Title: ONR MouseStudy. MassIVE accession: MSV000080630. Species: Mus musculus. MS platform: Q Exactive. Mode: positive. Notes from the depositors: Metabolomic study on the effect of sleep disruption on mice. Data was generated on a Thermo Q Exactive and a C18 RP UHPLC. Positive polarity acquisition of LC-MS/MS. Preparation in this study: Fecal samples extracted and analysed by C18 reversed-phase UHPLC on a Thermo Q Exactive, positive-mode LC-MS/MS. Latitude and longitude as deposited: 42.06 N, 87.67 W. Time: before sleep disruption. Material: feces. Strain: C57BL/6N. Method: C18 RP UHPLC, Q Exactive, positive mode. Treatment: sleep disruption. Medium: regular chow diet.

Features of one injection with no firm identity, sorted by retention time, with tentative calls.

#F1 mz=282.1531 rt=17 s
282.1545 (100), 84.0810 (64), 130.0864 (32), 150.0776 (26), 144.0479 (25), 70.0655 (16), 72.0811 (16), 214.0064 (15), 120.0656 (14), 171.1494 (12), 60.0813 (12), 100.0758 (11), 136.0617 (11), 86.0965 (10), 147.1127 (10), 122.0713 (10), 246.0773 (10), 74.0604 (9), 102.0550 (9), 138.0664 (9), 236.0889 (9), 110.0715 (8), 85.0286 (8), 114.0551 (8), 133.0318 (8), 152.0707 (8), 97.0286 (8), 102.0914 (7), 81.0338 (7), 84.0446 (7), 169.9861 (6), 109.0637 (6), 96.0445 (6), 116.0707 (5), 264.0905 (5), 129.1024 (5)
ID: Best ion formula, uncertain: C11H24NO7+. Another ion of the same compound would help confirm this.
Annotated peaks: 282.1545: precursor | 152.0707: C8H10NO2+ | 138.0664: C8H10O2+• | 130.0864: C6H12NO2+ | 120.0656: C4H10NO3+ | 116.0707: C5H10NO2+ | 114.0551: C5H8NO2+ | 109.0637: C7H9O+ | 102.0914: C5H12NO+ | 102.0550: C4H8NO2+ | 100.0758: C5H10NO+ | 97.0286: C5H5O2+ | 96.0445: C5H6NO+ | 86.0965: C5H12N+ | 85.0286: C4H5O2+ | 84.0810: C5H10N+ | 84.0446: C4H6NO+ | 81.0338: C5H5O+ | 74.0604: C3H8NO+ | 72.0811: C4H10N+ | 70.0655: C4H8N+ | 60.0813: C3H10N+

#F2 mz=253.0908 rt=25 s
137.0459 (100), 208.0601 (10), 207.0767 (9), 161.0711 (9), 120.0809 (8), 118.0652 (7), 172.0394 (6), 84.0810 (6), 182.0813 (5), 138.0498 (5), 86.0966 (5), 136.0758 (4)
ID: Tentatively Deoxyinosine, O=c1[nH]cnc2c1ncn2C1CC(O)C(CO)O1 or a related isomer (C10H12N4O4, [M+H]+). Likely class: Purine nucleosides.
Annotated peaks: 182.0813: C9H12NO3+ | 161.0711: C9H9N2O+ | 137.0459: C5H5N4O+ | 136.0758: C8H10NO+ | 120.0809: C8H10N+ | 118.0652: C8H8N+ | 84.0810: C5H10N+
Structure candidates for C10H12N4O4 [M+H]+, most likely first: Deoxyinosine, O=c1[nH]cnc2c1ncn2C1CC(O)C(CO)O1 (0.38) | 1-[4-hydroxy-5-(hydroxymethyl)oxolan-2-yl]-7H-purin-6-one, O=c1c2[nH]cnc2ncn1C1CC(O)C(CO)O1 (0.03) | none of these (0.59)

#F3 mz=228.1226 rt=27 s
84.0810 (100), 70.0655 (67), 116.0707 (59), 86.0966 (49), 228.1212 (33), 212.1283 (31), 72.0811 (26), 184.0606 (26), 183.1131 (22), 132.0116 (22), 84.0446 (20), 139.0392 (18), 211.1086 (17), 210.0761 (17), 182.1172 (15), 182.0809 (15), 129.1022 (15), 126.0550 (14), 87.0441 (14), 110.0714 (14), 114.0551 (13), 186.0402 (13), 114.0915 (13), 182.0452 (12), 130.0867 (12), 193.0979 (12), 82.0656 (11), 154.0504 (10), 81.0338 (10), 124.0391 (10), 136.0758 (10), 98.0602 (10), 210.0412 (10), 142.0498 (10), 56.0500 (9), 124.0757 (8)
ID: Likely formula C11H17NO4 ([M+H]+, ion C11H18NO4+).
Annotated peaks: 228.1212: precursor | 184.0606: C8H10NO4+ | 182.1172: C10H16NO2+ | 182.0809: C9H12NO3+ | 154.0504: C7H8NO3+ | 142.0498: C6H8NO3+ | 139.0392: C7H7O3+ | 136.0758: C8H10NO+ | 130.0867: C6H12NO2+ | 126.0550: C6H8NO2+ | 124.0757: C7H10NO+ | 124.0391: C6H6NO2+ | 116.0707: C5H10NO2+ | 114.0915: C6H12NO+ | 114.0551: C5H8NO2+ | 98.0602: C5H8NO+ | 87.0441: C4H7O2+ | 86.0966: C5H12N+ | 84.0810: C5H10N+ | 84.0446: C4H6NO+ | 82.0656: C5H8N+ | 81.0338: C5H5O+ | 72.0811: C4H10N+ | 70.0655: C4H8N+ | 56.0500: C3H6N+
Structure candidates for C11H17NO4 [M+H]+, most likely first: CCC(C)C(NC(=O)C=CC(C)=O)C(=O)O (in silico) (0.12) | CC(=O)C=CC(=O)NC(CC(C)C)C(=O)O (in silico) (0.03) | none of these (0.85)

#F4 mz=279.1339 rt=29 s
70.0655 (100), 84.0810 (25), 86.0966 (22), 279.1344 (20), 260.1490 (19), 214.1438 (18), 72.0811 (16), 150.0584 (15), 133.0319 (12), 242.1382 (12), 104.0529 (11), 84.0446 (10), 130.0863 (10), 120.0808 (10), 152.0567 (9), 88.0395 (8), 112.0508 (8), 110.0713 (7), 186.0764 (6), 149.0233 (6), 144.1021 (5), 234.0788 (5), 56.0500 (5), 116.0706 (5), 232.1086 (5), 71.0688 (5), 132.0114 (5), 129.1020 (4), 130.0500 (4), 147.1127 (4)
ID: Tentatively prolyltyrosine, O=C(O)C(Cc1ccc(O)cc1)NC(=O)C1CCCN1 or a related isomer (C14H18N2O4, [M+H]+).
Annotated peaks: 279.1344: precursor | 186.0764: C8H12NO4+ | 149.0233: C8H5O3+ | 147.1127: C6H15N2O2+ | 144.1021: C7H14NO2+ | 130.0863: C6H12NO2+ | 130.0500: C5H8NO3+ | 129.1020: C6H13N2O+ | 120.0808: C8H10N+ | 116.0706: C5H10NO2+ | 88.0395: C3H6NO2+ | 86.0966: C5H12N+ | 84.0810: C5H10N+ | 84.0446: C4H6NO+ | 72.0811: C4H10N+ | 70.0655: C4H8N+ | 56.0500: C3H6N+
Structure candidates for C14H18N2O4 [M+H]+, most likely first: prolyltyrosine, O=C(O)C(Cc1ccc(O)cc1)NC(=O)C1CCCN1 (0.60) | none of these (0.40)

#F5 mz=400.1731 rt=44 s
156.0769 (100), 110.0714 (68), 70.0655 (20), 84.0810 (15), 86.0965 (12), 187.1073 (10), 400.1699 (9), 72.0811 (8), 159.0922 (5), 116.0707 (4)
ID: Best ion formula, uncertain: C17H26N3O8+. Another ion of the same compound would help confirm this.
Annotated peaks: 400.1699: precursor | 187.1073: C8H15N2O3+ | 159.0922: C10H11N2+ | 156.0769: C6H10N3O2+ | 116.0707: C5H10NO2+ | 110.0714: C5H8N3+ | 86.0965: C5H12N+ | 84.0810: C5H10N+ | 72.0811: C4H10N+ | 70.0655: C4H8N+

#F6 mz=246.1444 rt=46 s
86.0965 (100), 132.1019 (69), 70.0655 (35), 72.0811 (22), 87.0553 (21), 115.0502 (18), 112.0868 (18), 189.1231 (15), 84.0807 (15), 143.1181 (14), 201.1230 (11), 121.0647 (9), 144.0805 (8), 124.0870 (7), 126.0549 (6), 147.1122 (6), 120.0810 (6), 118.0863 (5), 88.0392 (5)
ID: Tentatively Gly-Gly-Leu, CC(C)CC(NC(=O)CNC(=O)CN)C(=O)O or a related isomer (C10H19N3O4, [M+H]+).
Annotated peaks: 201.1230: C9H17N2O3+ | 189.1231: C8H17N2O3+ | 147.1122: C6H15N2O2+ | 143.1181: C7H15N2O+ | 132.1019: C6H14NO2+ | 126.0549: C6H8NO2+ | 124.0870: C6H10N3+ | 121.0647: C8H9O+ | 120.0810: C8H10N+ | 118.0863: C5H12NO2+ | 115.0502: C4H7N2O2+ | 112.0868: C5H10N3+ | 88.0392: C3H6NO2+ | 87.0553: C3H7N2O+ | 86.0965: C5H12N+ | 84.0807: C5H10N+ | 72.0811: C4H10N+ | 70.0655: C4H8N+
Structure candidates for C10H19N3O4 [M+H]+, most likely first: Gly-Gly-Leu, CC(C)CC(NC(=O)CNC(=O)CN)C(=O)O (0.39) | Gly-Gly-Ile, CCC(C)C(NC(=O)CNC(=O)CN)C(=O)O (0.06) | none of these (0.55)

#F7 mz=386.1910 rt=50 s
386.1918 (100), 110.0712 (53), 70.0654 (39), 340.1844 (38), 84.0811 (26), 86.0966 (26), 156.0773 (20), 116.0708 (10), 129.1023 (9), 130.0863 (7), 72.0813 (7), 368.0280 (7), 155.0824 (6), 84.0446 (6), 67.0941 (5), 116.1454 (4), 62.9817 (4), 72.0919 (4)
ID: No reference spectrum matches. Candidate ion formulas, none certain: C17H28N3O7+ 0.66; C21H28N3O2S+ 0.14. If right, neutral C17H27N3O7, [M+H]+. If C17H28N3O7+: fragment formulas: 340.1844 C16H26N3O5+, 156.0773 C6H10N3O2+, 155.0824 C7H11N2O2+, 130.0863 C6H12NO2+, 129.1023 C6H13N2O+, 116.0708 C5H10NO2+, 110.0712 C5H8N3+, 86.0966 C5H12N+, 84.0811 C5H10N+, 84.0446 C4H6NO+, 72.0813 C4H10N+, 70.0654 C4H8N+. Losses from the precursor: CH2O2 to 340.1844.

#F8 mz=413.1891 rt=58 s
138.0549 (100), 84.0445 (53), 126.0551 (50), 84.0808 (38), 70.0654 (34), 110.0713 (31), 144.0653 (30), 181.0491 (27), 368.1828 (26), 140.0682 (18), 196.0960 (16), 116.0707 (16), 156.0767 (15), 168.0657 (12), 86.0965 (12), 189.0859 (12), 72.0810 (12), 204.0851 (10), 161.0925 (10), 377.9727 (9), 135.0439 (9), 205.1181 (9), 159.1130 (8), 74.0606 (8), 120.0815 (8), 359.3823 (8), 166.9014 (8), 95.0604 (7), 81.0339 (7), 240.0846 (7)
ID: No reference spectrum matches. No formula scored well. By mass alone: 144.0653 C6H10NO3+, 120.0815 C8H10N+, 116.0707 C5H10NO2+, 95.0604 C5H7N2+, 86.0965 C5H12N+, 84.0808 C5H10N+, 84.0445 C4H6NO+, 74.0606 C3H8NO+, 72.0810 C4H10N+, 70.0654 C4H8N+. Often a marker: 84.0808 (lysine or pipecolate immonium), 84.0445 (glutamate or glutamine fragment), 70.0654 (proline immonium); isomers are possible.

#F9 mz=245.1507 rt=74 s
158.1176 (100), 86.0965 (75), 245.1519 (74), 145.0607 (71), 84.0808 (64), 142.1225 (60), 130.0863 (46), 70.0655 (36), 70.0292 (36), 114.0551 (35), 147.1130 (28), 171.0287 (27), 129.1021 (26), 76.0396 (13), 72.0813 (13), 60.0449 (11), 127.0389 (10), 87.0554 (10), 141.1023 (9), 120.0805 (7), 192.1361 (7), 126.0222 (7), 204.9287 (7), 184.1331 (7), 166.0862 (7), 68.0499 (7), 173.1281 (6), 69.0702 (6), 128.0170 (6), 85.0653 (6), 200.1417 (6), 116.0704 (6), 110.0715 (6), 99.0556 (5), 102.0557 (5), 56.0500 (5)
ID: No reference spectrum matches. Candidate ion formulas, none certain: C11H21N2O4+ 0.12. By mass alone: 116.0704 C5H10NO2+, 114.0551 C5H8NO2+, 102.0557 C4H8NO2+, 99.0556 C4H7N2O+, 87.0554 C3H7N2O+, 86.0965 C5H12N+, 84.0808 C5H10N+, 76.0396 C2H6NO2+, 72.0813 C4H10N+, 70.0655 C4H8N+, 70.0292 C3H4NO+, 69.0702 C5H9+, 68.0499 C4H6N+, 60.0449 C2H6NO+. Often a marker: 86.0965 (leucine or isoleucine immonium), 84.0808 (lysine or pipecolate immonium), 70.0655 (proline immonium); isomers are possible.

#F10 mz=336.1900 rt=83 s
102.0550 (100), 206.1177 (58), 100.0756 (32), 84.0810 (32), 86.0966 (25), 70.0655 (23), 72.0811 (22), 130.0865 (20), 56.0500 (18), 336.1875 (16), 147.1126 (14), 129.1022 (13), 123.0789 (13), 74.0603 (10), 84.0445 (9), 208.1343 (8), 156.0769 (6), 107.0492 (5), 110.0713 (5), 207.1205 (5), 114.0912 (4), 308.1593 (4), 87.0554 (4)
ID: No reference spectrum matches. Candidate ion formulas, none certain: C17H26N3O4+ 0.09. By mass alone: 102.0550 C4H8NO2+, 86.0966 C5H12N+, 84.0810 C5H10N+, 84.0445 C4H6NO+, 74.0603 C3H8NO+, 72.0811 C4H10N+, 70.0655 C4H8N+, 56.0500 C3H6N+. Often a marker: 86.0966 (leucine or isoleucine immonium), 84.0810 (lysine or pipecolate immonium), 70.0655 (proline immonium); isomers are possible.

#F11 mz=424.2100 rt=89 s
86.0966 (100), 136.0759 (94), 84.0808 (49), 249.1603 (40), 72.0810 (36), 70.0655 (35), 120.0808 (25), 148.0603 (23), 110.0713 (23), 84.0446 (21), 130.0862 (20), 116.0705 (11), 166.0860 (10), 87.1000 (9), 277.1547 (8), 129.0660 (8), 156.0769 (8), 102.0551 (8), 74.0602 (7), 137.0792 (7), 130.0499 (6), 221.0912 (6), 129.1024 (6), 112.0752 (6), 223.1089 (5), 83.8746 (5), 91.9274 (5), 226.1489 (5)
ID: Tentatively Ile-Tyr-Glu, CCC(C)C(N)C(=O)NC(Cc1ccc(O)cc1)C(=O)NC(CCC(=O)O)C(=O)O or a related isomer (C20H29N3O7, [M+H]+).
Annotated peaks: 277.1547: C15H21N2O3+ | 249.1603: C14H21N2O2+ | 223.1089: C11H15N2O3+ | 221.0912: C11H13N2O3+ | 166.0860: C9H12NO2+ | 156.0769: C6H10N3O2+ | 148.0603: C5H10NO4+ | 136.0759: C8H10NO+ | 130.0862: C6H12NO2+ | 130.0499: C5H8NO3+ | 129.1024: C6H13N2O+ | 129.0660: C5H9N2O2+ | 120.0808: C8H10N+ | 116.0705: C5H10NO2+ | 110.0713: C5H8N3+ | 102.0551: C4H8NO2+ | 86.0966: C5H12N+ | 84.0808: C5H10N+ | 84.0446: C4H6NO+ | 74.0602: C3H8NO+ | 72.0810: C4H10N+ | 70.0655: C4H8N+
Structure candidates for C20H29N3O7 [M+H]+, most likely first: Ile-Tyr-Glu, CCC(C)C(N)C(=O)NC(Cc1ccc(O)cc1)C(=O)NC(CCC(=O)O)C(=O)O (0.43) | Leu-Tyr-Glu, CC(C)CC(N)C(=O)NC(Cc1ccc(O)cc1)C(=O)NC(CCC(=O)O)C(=O)O (0.07) | none of these (0.50)

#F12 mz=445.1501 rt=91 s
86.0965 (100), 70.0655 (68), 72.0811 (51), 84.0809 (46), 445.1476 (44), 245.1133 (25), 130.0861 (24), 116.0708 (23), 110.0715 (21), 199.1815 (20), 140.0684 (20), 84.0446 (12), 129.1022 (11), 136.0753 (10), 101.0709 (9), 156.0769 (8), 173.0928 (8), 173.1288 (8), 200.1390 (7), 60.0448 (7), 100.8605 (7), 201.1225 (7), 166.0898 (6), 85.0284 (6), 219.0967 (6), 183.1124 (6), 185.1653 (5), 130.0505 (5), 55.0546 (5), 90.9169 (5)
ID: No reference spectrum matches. No formula scored well. By mass alone: 130.0505 C5H8NO3+, 116.0708 C5H10NO2+, 101.0709 C4H9N2O+, 86.0965 C5H12N+, 85.0284 C4H5O2+, 84.0809 C5H10N+, 84.0446 C4H6NO+, 72.0811 C4H10N+, 70.0655 C4H8N+, 60.0448 C2H6NO+. Often a marker: 86.0965 (leucine or isoleucine immonium), 84.0809 (lysine or pipecolate immonium), 70.0655 (proline immonium); isomers are possible.

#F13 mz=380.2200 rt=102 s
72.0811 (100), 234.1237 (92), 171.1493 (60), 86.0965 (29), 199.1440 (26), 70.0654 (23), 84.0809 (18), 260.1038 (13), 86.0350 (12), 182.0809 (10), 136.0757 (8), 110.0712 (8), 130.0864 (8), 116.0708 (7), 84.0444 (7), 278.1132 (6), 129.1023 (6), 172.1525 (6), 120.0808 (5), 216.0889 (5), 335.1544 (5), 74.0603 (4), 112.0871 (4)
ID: Tentatively Val-Val-Tyr, CC(C)C(N)C(=O)NC(C(=O)NC(Cc1ccc(O)cc1)C(=O)O)C(C)C or a related isomer (C19H29N3O5, [M+H]+). Likely class: Polypeptides.
Annotated peaks: 278.1132: C13H16N3O4+ | 260.1038: C15H16O4+• | 234.1237: C12H16N3O2+ | 199.1440: C10H19N2O2+ | 182.0809: C9H12NO3+ | 171.1493: C9H19N2O+ | 136.0757: C8H10NO+ | 130.0864: C6H12NO2+ | 129.1023: C6H13N2O+ | 120.0808: C8H10N+ | 116.0708: C5H10NO2+ | 112.0871: C5H10N3+ | 110.0712: C5H8N3+ | 86.0965: C5H12N+ | 84.0809: C5H10N+ | 84.0444: C4H6NO+ | 74.0603: C3H8NO+ | 72.0811: C4H10N+ | 70.0654: C4H8N+
Structure candidates for C19H29N3O5 [M+H]+, most likely first: Val-Val-Tyr, CC(C)C(N)C(=O)NC(C(=O)NC(Cc1ccc(O)cc1)C(=O)O)C(C)C (0.56) | none of these (0.44)

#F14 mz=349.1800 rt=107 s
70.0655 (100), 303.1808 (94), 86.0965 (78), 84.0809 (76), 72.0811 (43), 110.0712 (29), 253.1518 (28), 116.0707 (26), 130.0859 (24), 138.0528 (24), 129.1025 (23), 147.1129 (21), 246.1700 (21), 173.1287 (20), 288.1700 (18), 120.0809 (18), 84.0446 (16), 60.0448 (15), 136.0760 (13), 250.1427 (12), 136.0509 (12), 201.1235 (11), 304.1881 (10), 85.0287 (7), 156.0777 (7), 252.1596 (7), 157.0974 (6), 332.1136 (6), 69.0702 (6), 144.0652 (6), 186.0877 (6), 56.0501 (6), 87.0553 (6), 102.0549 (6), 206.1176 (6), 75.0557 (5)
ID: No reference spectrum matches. No formula scored well. By mass alone: 144.0652 C6H10NO3+, 120.0809 C8H10N+, 116.0707 C5H10NO2+, 102.0549 C4H8NO2+, 87.0553 C3H7N2O+, 86.0965 C5H12N+, 85.0287 C4H5O2+, 84.0809 C5H10N+, 84.0446 C4H6NO+, 75.0557 C2H7N2O+, 72.0811 C4H10N+, 70.0655 C4H8N+, 69.0702 C5H9+, 60.0448 C2H6NO+, 56.0501 C3H6N+. Often a marker: 120.0809 (phenylalanine immonium), 86.0965 (leucine or isoleucine immonium), 84.0809 (lysine or pipecolate immonium); isomers are possible.

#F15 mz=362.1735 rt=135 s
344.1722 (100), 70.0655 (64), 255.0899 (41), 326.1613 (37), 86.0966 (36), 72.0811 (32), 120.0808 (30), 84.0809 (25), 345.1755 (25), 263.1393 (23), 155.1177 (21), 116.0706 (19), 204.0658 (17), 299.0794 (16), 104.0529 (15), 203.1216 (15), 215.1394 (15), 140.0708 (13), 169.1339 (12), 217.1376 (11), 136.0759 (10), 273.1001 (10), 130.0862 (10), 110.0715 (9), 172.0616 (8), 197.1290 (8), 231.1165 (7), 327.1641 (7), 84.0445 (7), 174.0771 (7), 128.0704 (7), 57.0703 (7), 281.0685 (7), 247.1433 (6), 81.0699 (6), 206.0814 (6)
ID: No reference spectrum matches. No formula scored well. By mass alone: 120.0808 C8H10N+, 116.0706 C5H10NO2+, 86.0966 C5H12N+, 84.0809 C5H10N+, 84.0445 C4H6NO+, 81.0699 C6H9+, 72.0811 C4H10N+, 70.0655 C4H8N+, 57.0703 C4H9+. Often a marker: 120.0808 (phenylalanine immonium), 86.0966 (leucine or isoleucine immonium), 84.0809 (lysine or pipecolate immonium); isomers are possible.
